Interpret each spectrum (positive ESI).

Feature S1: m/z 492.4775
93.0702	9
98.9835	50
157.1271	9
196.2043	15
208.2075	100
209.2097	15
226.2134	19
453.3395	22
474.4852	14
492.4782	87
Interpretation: Tentative composition C32H62NO2+. This scan alone may not settle the call. RT = 9.3 min

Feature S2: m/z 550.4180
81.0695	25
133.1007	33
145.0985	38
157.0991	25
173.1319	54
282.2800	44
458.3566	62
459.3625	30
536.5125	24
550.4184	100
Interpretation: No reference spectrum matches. No formula scored well. Low-mass fragments fit 173.1319 C13H17+, 133.1007 C10H13+, 81.0695 C6H9+. RT = 9.3 min

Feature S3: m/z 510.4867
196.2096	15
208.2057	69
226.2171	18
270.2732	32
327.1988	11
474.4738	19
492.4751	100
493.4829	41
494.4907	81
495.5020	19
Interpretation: Ion C32H64NO3+, likely [M+H]+ of C32H63NO3; structure open. RT = 9.4 min

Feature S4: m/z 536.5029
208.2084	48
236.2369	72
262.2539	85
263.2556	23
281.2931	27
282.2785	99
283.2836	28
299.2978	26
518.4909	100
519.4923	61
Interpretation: Ion C34H66NO3+, likely [M+H]+ of C34H65NO3; structure open. RT = 9.4 min

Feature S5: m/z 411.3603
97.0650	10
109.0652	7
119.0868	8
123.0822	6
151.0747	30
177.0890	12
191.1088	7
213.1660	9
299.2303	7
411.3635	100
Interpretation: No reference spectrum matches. No formula scored well. Low-mass fragments fit 97.0650 C6H9O+. RT = 9.4 min

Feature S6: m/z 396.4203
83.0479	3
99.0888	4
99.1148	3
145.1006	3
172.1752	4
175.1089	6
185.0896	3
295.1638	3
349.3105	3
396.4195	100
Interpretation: Tentative composition C26H54NO+. This scan alone may not settle the call. RT = 9.4 min

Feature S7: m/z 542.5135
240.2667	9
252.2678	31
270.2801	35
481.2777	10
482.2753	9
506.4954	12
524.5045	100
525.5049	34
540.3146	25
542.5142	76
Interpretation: The ion is C33H68NO4+. This scan alone may not settle the call. RT = 9.4 min

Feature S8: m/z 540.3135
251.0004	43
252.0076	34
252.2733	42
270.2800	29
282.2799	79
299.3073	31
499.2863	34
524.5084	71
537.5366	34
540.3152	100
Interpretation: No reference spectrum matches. No formula scored well. RT = 9.4 min

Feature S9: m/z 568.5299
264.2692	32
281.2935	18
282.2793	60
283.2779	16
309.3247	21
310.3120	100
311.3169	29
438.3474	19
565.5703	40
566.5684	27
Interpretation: Tentative composition C35H70NO4+. RT = 9.5 min

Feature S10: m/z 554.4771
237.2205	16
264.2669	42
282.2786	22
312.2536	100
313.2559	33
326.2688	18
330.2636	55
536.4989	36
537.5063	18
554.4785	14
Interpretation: The ion is C33H64NO5+. RT = 9.5 min

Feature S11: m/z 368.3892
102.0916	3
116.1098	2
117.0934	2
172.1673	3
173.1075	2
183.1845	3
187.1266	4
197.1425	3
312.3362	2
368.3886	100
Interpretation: The ion is C24H50NO+. This scan alone may not settle the call. RT = 9.5 min

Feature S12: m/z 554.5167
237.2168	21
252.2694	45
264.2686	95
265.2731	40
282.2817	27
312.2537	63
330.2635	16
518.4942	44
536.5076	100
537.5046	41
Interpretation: The ion is C34H68NO4+. This scan alone may not settle the call. RT = 9.5 min

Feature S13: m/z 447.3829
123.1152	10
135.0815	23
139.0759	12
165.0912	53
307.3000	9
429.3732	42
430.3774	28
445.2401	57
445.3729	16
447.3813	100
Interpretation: Ion C29H51O3+, likely [M+H]+ of C29H50O3; structure open. RT = 9.5 min

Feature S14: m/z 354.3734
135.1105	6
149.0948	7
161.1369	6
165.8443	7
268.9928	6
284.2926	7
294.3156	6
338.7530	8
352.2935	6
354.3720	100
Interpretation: Tentative composition C23H48NO+. This scan alone may not settle the call. RT = 9.5 min

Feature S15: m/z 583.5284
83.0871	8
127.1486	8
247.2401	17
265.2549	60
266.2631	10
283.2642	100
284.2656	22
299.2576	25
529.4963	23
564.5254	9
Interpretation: The ion is C36H71O5+. This scan alone may not settle the call. RT = 9.5 min

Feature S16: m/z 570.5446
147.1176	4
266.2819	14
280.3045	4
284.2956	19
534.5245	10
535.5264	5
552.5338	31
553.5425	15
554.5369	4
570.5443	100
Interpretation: Tentatively the lipid Cer 35:0;O3 (C35H71NO4, [M+H]+). This scan alone may not settle the call. RT = 9.6 min.
Peak formulas, by exact mass: 534.5245 C35H68NO2+ loss of 2 H2O; 552.5338 C35H70NO3+ loss of H2O; 570.5443 precursor

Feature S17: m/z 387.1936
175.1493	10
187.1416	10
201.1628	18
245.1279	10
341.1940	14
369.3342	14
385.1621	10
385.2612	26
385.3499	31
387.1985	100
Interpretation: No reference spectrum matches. No formula scored well. RT = 9.6 min

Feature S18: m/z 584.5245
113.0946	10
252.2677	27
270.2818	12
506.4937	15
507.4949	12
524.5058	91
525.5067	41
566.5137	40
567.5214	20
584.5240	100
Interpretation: The ion is C35H70NO5+. This scan alone may not settle the call. RT = 9.6 min

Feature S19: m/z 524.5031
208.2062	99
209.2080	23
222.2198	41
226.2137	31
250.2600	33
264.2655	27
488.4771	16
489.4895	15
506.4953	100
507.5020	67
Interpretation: The ion is C33H66NO3+. RT = 9.6 min

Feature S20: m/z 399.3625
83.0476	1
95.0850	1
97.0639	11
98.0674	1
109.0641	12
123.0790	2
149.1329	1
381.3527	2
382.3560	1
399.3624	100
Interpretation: Tentatively campest-4-en-3-one, CC(C)C(C)CCC(C)C1CCC2C3CCC4=CC(=O)CCC4(C)C3CCC12C (C28H46O, [M+H]+). RT = 9.6 min.
Peak formulas, by exact mass: 95.0850 C7H11+; 97.0639 C6H9O+; 109.0641 C7H9O+; 149.1329 C11H17+; 399.3624 precursor
Chance of each structure for C28H46O [M+H]+: 67% campest-4-en-3-one, CC(C)C(C)CCC(C)C1CCC2C3CCC4=CC(=O)CCC4(C)C3CCC12C; 3% CCC(C)CCCC(C)C1CCC2C3CCC4=CC(=O)CCC4(C)C3CCC12C; 30% something else

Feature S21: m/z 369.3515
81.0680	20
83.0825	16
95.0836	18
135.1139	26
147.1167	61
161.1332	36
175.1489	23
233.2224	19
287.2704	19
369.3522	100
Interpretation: [M+H-H2O]+ of C27H46O; a weak lead is Cholesterol, CC(C)CCCC(C)C1CCC2C3CC=C4CC(O)CCC4(C)C3CCC12C or something close to it. RT = 9.6 min

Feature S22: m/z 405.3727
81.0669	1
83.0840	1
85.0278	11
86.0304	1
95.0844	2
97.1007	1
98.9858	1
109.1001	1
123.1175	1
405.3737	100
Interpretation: Ion C27H49O2+, likely [M+H]+ of C27H48O2; structure open. RT = 9.6 min.
Peak formulas, by exact mass: 85.0278 C4H5O2+; 95.0844 C7H11+; 97.1007 C7H13+; 109.1001 C8H13+; 405.3737 precursor
Chance of each structure for C27H48O2 [M+H]+: 14% 2-[(Z)-henicos-12-enyl]-6-methyl-2,3-dihydropyran-4-one, CCCCCCCCC=CCCCCCCCCCCCC1CC(=O)C=C(C)O1; 6% 2-[(E)-henicos-2-enyl]-6-methyl-2,3-dihydropyran-4-one, CCCCCCCCCCCCCCCCCCC=CCC1CC(=O)C=C(C)O1; 3% 2-henicos-1-enyl-6-methyl-2,3-dihydropyran-4-one, CCCCCCCCCCCCCCCCCCCC=CC1CC(=O)C=C(C)O1; 77% something else

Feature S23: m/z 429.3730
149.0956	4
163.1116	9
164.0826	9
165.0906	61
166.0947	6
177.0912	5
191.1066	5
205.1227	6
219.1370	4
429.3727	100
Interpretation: Ion C29H49O2+, likely [M+H]+ of C29H48O2; structure open. RT = 9.7 min.
Peak formulas, by exact mass: 149.0956 C10H13O+; 163.1116 C11H15O+; 164.0826 C10H12O2+•; 165.0906 C10H13O2+; 177.0912 C11H13O2+; 191.1066 C12H15O2+; 219.1370 C14H19O2+; 429.3727 precursor
Chance of each structure for C29H48O2 [M+H]+: 30% C=C(C)CCCC(C)CCCC(C)CCCC1(C)CCc2c(C)c(O)c(C)c(C)c2O1; 3% C=C(C)C(CCC(C)CCCC(C)C)CCC1(C)CCc2c(C)c(O)c(C)c(C)c2O1; 67% something else

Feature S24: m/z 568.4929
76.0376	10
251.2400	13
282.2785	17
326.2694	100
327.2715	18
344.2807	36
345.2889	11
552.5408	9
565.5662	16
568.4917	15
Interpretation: The ion is C34H66NO5+. This scan alone may not settle the call. RT = 9.7 min

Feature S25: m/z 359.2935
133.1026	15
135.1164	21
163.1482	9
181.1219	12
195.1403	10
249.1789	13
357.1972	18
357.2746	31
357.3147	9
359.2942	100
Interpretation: The ion is C24H39O2+. This scan alone may not settle the call. RT = 9.8 min

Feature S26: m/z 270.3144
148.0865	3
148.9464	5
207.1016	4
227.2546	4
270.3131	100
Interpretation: Tentative composition C18H40N+. This scan alone may not settle the call. RT = 9.8 min

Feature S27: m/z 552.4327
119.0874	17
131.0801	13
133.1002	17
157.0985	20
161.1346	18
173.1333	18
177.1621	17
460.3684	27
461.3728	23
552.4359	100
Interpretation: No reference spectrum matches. No formula scored well. Low-mass fragments fit 133.1002 C10H13+. RT = 9.8 min

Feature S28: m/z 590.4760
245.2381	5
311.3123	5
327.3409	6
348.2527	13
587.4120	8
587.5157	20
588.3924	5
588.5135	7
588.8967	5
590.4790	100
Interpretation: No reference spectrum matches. No formula scored well. RT = 9.8 min

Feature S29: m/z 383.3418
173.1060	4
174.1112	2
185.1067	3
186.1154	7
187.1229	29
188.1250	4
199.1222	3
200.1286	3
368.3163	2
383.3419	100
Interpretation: Tentative composition C26H43N2+. This scan alone may not settle the call. RT = 9.8 min.
Peak formulas, by exact mass: 173.1060 C11H13N2+; 185.1067 C12H13N2+; 186.1154 C12H14N2+•; 187.1229 C12H15N2+; 199.1222 C13H15N2+; 383.3419 precursor

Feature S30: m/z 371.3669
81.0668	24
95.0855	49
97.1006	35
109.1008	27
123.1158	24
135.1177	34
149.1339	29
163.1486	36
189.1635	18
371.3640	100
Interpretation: The ion is C27H47+. This scan alone may not settle the call. RT = 9.9 min

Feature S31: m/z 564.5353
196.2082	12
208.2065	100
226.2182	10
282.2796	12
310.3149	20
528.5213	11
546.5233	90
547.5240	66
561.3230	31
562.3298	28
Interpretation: The ion is C36H70NO3+. RT = 9.9 min

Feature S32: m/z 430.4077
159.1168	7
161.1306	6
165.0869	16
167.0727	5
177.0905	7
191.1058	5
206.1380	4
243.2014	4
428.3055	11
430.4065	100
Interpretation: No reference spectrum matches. No formula scored well. Low-mass fragments fit 159.1168 C12H15+. RT = 9.9 min

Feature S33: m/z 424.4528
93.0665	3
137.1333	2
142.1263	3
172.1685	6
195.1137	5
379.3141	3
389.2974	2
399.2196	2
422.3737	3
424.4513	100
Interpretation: Tentative composition C28H58NO+. This scan alone may not settle the call. RT = 10.0 min

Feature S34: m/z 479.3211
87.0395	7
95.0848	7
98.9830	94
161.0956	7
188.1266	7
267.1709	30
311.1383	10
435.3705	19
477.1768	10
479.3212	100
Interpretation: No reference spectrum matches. No formula scored well. Low-mass fragments fit 95.0848 C7H11+. RT = 10.0 min

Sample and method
Source: Homo sapiens
Instrument: maXis impact HD
Method: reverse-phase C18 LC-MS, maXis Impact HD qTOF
Material: stool (fecal swab)
Extract: 90% ethanol-water
Study: American Gut Phase 1 - Metabolomics
Keywords: human, stool, fecal, metabolome
Accession: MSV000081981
